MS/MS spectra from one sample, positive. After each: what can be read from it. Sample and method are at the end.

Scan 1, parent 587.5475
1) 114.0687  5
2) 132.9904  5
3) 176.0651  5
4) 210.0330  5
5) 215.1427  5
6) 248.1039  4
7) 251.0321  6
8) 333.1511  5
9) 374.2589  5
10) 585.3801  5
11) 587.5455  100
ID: Best ion formula, uncertain: C36H72N2NaO2+. Another ion of the same compound would help confirm this. Elutes at 668 s.

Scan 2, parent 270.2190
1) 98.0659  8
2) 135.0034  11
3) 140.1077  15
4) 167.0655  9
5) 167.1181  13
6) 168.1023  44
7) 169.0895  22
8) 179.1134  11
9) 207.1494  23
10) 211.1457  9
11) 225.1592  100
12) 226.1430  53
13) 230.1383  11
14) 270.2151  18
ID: Fragments with one fitting formula: 167.1181 C9H15N2O+, 140.1077 C8H14NO+. Elutes at 738 s.

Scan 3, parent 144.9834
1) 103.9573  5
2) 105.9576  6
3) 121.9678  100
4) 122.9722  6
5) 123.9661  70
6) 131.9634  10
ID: Reads as inorganic or metal-containing ion. Elutes at 783 s.

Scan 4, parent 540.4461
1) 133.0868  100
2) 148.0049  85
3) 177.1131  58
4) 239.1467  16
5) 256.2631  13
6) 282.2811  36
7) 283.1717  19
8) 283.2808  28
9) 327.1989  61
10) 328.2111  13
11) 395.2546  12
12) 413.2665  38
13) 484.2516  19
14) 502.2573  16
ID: Ion C28H62NO8+, likely [M+NH4]+ of C28H58O8; structure open. Elutes at 591 s.

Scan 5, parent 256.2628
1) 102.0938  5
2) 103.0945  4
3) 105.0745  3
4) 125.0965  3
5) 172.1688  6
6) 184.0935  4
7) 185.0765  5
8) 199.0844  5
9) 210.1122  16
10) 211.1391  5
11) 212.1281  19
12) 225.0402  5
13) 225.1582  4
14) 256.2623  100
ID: Best ion formula, uncertain: C16H34NO+. This scan alone may not settle the call. Elutes at 610 s.

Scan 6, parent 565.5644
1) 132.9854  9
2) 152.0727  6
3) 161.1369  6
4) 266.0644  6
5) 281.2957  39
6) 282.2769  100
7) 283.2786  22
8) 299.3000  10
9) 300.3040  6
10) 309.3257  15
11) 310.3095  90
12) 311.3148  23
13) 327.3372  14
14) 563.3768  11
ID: The ion is C36H73N2O2+. This scan alone may not settle the call. Elutes at 633 s.

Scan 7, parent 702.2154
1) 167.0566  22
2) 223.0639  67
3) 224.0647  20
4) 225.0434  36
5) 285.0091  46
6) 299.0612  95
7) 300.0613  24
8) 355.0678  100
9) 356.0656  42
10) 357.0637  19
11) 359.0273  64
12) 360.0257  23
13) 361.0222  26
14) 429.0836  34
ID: Reads as siloxane background ion. Elutes at 635 s.

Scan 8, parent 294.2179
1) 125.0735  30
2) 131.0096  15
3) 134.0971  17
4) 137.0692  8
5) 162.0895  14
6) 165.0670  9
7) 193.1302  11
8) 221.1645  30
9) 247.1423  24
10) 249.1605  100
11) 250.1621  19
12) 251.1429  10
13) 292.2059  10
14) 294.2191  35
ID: Mass differences fit C2H7N to 249.1605. Fragments with one fitting formula: 134.0971 C9H12N+. Elutes at 737 s.

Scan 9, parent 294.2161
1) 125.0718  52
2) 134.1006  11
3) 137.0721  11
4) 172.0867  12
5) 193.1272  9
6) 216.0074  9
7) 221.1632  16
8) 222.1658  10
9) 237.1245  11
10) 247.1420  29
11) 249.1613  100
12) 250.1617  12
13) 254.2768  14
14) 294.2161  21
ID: Unknown. Elutes at 675 s.

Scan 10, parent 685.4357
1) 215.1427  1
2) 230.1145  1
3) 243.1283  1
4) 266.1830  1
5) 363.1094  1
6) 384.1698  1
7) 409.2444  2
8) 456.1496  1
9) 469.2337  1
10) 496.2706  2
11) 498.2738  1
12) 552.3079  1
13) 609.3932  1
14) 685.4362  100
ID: The ion is C42H63NaO4P+. Another ion of the same compound would help confirm this. Elutes at 611 s.

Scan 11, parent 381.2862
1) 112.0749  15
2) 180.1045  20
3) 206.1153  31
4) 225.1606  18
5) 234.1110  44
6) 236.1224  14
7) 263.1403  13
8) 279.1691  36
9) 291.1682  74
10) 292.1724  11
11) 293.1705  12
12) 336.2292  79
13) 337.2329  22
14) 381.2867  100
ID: Ion C20H37N4O3+, likely [M+H]+ of C20H36N4O3; structure open. Elutes at 678 s.

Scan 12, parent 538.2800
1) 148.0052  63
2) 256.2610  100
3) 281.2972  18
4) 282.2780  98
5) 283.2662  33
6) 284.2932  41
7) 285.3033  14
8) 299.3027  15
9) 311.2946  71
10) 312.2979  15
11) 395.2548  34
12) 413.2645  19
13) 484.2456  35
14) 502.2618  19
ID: The ion is C26H45NNaO7S+. Class: Steroids and steroid derivatives. Elutes at 600 s.
Assigned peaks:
413.2645 = C24H38NaO4+ (loss of C2H7NO3S)
311.2946 = C20H39O2+
282.2780 = C18H36NO+

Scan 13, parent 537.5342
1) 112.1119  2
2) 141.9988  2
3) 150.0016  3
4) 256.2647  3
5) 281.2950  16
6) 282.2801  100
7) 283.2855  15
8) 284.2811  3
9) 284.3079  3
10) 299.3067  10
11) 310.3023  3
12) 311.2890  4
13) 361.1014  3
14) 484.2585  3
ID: Tentatively N-[2-(hexadecanoylamino)ethyl]hexadecanamide, CCCCCCCCCCCCCCCC(=O)NCCNC(=O)CCCCCCCCCCCCCCC or a related isomer (C34H68N2O2, [M+H]+). Elutes at 661 s.
Structure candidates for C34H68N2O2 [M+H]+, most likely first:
N-[2-(hexadecanoylamino)ethyl]hexadecanamide, CCCCCCCCCCCCCCCC(=O)NCCNC(=O)CCCCCCCCCCCCCCC 0.65
other 0.35
Assigned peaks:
299.3067 = C18H39N2O+
282.2801 = C18H36NO+
281.2950 = C18H37N2+

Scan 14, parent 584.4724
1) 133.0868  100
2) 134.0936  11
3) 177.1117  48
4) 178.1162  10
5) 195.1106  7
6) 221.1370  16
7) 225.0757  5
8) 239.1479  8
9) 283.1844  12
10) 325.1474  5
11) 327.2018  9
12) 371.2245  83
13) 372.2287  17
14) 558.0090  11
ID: Tentatively CCCCCCCCCCCCCCOCCOCCOCCOCCOCCOCCOCCOCCO or a related isomer (C30H62O9, [M+NH4]+). This scan alone may not settle the call. Elutes at 588 s.
Structure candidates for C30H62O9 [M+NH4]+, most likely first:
CCCCCCCCCCCCCCOCCOCCOCCOCCOCCOCCOCCOCCO 0.60
other 0.40
Assigned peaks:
327.2018 = C14H31O8+
239.1479 = C10H23O6+
177.1117 = C8H17O4+
133.0868 = C6H13O3+

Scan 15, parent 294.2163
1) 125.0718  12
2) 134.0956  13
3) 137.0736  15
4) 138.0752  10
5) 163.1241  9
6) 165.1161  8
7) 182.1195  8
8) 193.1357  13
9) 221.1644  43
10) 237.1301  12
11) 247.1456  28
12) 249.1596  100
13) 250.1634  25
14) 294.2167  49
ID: Mass differences fit C2H7N to 249.1596. Elutes at 612 s.

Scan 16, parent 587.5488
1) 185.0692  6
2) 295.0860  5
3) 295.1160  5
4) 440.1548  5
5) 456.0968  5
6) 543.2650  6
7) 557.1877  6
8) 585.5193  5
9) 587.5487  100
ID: Best ion formula, uncertain: C36H72N2NaO2+. Another ion of the same compound would help confirm this. Elutes at 728 s.

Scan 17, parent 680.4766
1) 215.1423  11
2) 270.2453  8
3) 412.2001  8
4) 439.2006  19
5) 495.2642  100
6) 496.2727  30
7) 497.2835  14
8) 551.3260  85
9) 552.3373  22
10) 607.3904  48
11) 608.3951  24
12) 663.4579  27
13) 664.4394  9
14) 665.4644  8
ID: [M+NH4]+ of C42H63O4P, probably Tris(2,4-di-tert-butylphenyl)phosphate, CC(C)(C)c1ccc(OP(=O)(Oc2ccc(C(C)(C)C)cc2C(C)(C)C)Oc2ccc(C(C)(C)C)cc2C(C)(C)C)c(C(C)(C)C)c1. Elutes at 617 s.
Structure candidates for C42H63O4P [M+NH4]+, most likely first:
Tris(2,4-di-tert-butylphenyl)phosphate, CC(C)(C)c1ccc(OP(=O)(Oc2ccc(C(C)(C)C)cc2C(C)(C)C)Oc2ccc(C(C)(C)C)cc2C(C)(C)C)c(C(C)(C)C)c1 0.71
other 0.29
Assigned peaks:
607.3904 = C38H56O4P+ (loss of C4H11N)
552.3373 = C34H49O4P+•
551.3260 = C34H48O4P+ (loss of C8H19N)
497.2835 = C30H42O4P+ (loss of C12H25N)
496.2727 = C30H41O4P+•
495.2642 = C30H40O4P+ (loss of C12H27N)
215.1423 = C15H19O+

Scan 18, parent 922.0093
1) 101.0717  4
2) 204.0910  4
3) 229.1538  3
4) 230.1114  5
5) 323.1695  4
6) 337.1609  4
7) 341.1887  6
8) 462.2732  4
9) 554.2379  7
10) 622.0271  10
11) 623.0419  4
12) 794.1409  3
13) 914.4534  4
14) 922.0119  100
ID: Fragments with one fitting formula: 101.0717 C4H9N2O+. Elutes at 795 s.

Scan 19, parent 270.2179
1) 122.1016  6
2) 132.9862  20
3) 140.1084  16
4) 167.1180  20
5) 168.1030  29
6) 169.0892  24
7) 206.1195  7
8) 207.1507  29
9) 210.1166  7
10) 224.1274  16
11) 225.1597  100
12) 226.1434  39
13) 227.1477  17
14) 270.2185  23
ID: Best ion formula, uncertain: C14H28N3O2+. This scan alone may not settle the call. Elutes at 674 s.

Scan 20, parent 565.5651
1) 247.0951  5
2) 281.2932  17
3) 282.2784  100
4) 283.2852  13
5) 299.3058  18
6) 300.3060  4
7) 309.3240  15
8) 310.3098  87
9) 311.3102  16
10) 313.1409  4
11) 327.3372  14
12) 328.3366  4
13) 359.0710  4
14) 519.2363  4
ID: Likely N-[2-(hexadecanoylamino)ethyl]octadecanamide, CCCCCCCCCCCCCCCCCC(=O)NCCNC(=O)CCCCCCCCCCCCCCC or a close isomer (C36H72N2O2, [M+H]+). This scan alone may not settle the call. Elutes at 601 s.
Structure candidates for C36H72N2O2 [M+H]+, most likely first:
N-[2-(hexadecanoylamino)ethyl]octadecanamide, CCCCCCCCCCCCCCCCCC(=O)NCCNC(=O)CCCCCCCCCCCCCCC 0.74
other 0.26
Assigned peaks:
327.3372 = C20H43N2O+
310.3098 = C20H40NO+
299.3058 = C18H39N2O+
282.2784 = C18H36NO+

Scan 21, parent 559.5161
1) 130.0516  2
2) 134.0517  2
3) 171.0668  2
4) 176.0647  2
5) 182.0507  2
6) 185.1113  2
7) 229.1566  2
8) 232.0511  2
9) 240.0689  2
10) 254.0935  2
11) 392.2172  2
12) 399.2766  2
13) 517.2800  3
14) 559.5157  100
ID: Best ion formula, uncertain: C34H68N2NaO2+. Another ion of the same compound would help confirm this. Elutes at 624 s.

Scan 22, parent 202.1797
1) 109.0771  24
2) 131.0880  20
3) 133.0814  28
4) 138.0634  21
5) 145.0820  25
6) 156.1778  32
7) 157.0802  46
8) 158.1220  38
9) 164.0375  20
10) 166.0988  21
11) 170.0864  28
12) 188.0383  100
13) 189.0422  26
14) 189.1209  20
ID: Best ion formula, uncertain: C11H24NO2+. Much of the strong signal is not assigned to this ion. Elutes at 653 s.

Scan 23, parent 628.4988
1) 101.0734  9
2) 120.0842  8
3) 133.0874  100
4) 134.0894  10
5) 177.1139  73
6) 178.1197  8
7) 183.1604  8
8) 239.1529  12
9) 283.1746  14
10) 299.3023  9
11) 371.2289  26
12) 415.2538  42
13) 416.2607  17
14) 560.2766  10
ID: Ion C32H70NO10+, likely [M+NH4]+ of C32H66O10; structure open. Elutes at 586 s.

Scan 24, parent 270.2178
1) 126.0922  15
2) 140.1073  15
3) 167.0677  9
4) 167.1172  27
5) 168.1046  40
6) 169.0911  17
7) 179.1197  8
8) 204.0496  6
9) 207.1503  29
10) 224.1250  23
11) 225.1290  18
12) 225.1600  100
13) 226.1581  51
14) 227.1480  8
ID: Best ion formula, uncertain: C14H28N3O2+. This scan alone may not settle the call. Elutes at 705 s.

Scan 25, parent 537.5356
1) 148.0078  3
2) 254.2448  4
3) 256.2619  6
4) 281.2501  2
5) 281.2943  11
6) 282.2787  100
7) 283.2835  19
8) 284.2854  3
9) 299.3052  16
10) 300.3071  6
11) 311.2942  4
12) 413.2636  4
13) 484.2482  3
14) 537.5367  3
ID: Tentatively N-[2-(hexadecanoylamino)ethyl]hexadecanamide, CCCCCCCCCCCCCCCC(=O)NCCNC(=O)CCCCCCCCCCCCCCC or a related isomer (C34H68N2O2, [M+H]+). This scan alone may not settle the call. Elutes at 626 s.
Structure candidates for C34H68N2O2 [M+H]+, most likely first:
N-[2-(hexadecanoylamino)ethyl]hexadecanamide, CCCCCCCCCCCCCCCC(=O)NCCNC(=O)CCCCCCCCCCCCCCC 0.69
other 0.31
Assigned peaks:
537.5367 = precursor
311.2942 = C20H39O2+
299.3052 = C18H39N2O+
282.2787 = C18H36NO+
281.2943 = C18H37N2+

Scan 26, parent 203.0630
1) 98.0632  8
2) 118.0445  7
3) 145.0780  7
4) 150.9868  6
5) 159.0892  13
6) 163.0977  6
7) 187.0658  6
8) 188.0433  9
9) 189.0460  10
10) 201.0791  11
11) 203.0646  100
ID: Best ion formula, uncertain: C11H11N2S+. This scan alone may not settle the call. Elutes at 674 s.

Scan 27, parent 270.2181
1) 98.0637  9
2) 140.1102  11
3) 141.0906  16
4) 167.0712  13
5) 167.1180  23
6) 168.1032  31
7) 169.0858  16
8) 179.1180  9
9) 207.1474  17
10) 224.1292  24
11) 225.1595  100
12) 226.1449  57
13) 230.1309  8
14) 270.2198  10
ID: Best ion formula, uncertain: C14H28N3O2+. This scan alone may not settle the call. Elutes at 770 s.

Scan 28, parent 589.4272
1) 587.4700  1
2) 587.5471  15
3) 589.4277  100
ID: Best ion formula, uncertain: C30H62NaO9+. Another ion of the same compound would help confirm this. Elutes at 586 s.

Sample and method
Organism: Cutibacterium acnes
Acquired on: maXis
Preparation in this study: Supernatant adsorbed on XAD16 resin (4 h shaking), eluted with methanol, freeze-dried, resuspended; UPLC C18 (Kinetex 50x2.1 mm), maXis Q-TOF, ESI positive.
Material: culture supernatant XAD16 extract
Setting: anaerobic culture
Strain: KPA171202
Method: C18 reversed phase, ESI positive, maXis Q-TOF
Medium: BHI liquid medium
Treatment: monoculture
Dataset: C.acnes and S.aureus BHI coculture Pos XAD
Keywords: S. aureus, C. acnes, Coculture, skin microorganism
